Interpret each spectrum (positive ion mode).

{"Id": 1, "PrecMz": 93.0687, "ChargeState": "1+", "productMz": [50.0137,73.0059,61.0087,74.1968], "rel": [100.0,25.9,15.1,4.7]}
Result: Best ion formula, uncertain: C7H9+. Elutes at 1.7 min.

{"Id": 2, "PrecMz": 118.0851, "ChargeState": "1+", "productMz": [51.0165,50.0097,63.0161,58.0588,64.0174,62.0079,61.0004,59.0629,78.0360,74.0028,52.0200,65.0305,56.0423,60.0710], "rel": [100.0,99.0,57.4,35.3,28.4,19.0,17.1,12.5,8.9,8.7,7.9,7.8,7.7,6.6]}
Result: Ion formula C5H12NO2+; adduct and structure open. This scan alone may not settle the call. Some main peaks are unassigned, so the spectrum may be mixed. Elutes at 1.5 min.

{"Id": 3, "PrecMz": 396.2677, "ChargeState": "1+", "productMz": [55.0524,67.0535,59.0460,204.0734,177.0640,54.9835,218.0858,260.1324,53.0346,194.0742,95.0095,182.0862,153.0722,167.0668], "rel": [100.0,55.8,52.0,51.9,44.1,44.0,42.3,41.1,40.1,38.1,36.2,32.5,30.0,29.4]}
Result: Low-mass fragments fit 55.0524 C4H7+. No confident formula. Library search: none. Elutes at 1.7 min.

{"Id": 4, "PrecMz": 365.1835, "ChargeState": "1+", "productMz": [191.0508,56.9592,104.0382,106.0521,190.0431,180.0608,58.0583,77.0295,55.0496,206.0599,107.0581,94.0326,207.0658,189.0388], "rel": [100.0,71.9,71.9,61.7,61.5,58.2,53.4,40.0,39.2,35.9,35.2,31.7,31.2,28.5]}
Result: Ion formula C22H25N2O3+; adduct and structure open. This scan alone may not settle the call. Some main peaks are unassigned, so the spectrum may be mixed. Elutes at 1.6 min.

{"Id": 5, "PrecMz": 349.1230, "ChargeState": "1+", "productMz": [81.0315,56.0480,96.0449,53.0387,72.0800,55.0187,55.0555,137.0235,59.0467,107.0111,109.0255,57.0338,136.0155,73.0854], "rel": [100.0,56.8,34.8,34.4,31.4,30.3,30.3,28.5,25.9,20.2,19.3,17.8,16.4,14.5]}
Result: Low-mass fragments fit 72.0800 C4H10N+, 57.0338 C3H5O+, 56.0480 C3H6N+, 55.0555 C4H7+, 55.0187 C3H3O+, 53.0387 C4H5+. No confident formula. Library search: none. Elutes at 1.5 min.

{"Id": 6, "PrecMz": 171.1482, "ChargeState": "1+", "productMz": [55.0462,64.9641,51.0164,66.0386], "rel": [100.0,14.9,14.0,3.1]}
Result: Ion formula C9H19N2O+; adduct and structure open. This scan alone may not settle the call. Some main peaks are unassigned, so the spectrum may be mixed. Elutes at 1.6 min.

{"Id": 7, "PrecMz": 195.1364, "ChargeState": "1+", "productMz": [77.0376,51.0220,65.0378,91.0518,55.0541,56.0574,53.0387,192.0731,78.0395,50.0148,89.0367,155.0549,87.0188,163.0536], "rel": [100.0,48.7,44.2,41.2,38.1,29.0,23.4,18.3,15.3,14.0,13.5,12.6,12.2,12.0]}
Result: Ion C12H19O2+, likely [M+H]+ of C12H18O2; structure open. Elutes at 1.7 min.
Annotated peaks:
89.0367: C7H5+
77.0376: C6H5+
65.0378: C5H5+
55.0541: C4H7+
53.0387: C4H5+
51.0220: C4H3+

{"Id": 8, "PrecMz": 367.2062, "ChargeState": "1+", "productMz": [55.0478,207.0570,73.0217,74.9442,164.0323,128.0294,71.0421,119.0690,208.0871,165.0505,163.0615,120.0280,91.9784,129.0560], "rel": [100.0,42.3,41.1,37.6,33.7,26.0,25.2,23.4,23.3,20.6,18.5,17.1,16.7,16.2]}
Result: Low-mass fragments fit 119.0690 C5H11O3+. No confident formula. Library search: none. Elutes at 1.5 min.

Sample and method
Source: Antarctic bacteria
Instrument: Agilent QTOF
Run details: treatment: lipopolysaccharide (LPS); medium: ISP4
Data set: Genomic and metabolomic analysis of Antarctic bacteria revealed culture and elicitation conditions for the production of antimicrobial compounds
